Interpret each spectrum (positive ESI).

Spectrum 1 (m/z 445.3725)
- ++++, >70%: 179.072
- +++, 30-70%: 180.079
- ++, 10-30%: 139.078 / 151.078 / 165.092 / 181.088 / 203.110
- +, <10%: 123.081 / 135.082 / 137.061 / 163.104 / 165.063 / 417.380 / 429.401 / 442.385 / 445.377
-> Fragments with one fitting formula: 165.092 C10H13O2+, 123.081 C8H11O+. RT = 10.2 min

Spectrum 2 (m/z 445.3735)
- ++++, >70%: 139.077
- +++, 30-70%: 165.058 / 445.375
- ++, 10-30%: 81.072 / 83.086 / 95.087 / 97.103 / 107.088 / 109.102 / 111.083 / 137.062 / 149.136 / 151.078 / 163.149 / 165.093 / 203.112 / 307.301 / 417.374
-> Fragments with one fitting formula: 163.149 C12H19+, 109.102 C8H13+, 95.087 C7H11+, 83.086 C6H11+. RT = 10.4 min

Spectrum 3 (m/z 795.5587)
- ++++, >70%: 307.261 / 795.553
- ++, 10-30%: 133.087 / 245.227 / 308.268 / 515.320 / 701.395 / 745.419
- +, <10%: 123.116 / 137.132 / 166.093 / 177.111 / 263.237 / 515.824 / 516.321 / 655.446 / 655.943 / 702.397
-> Unknown. RT = 13.1 min

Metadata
Source given for the study: food metagenome
Instrument: maXis
Study design: A reference collection of about 3500 food and beverage samples from the Global FoodOmics Project, analysed by untargeted LC-MS/MS to support a food-specific spectral search tool. The runs are not arranged as a controlled experiment with comparison groups.
Method: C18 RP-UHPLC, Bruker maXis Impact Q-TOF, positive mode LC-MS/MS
Extract: ethanol
Material: food and beverage
Data set: Global Foodomics dataset 3500
Accession: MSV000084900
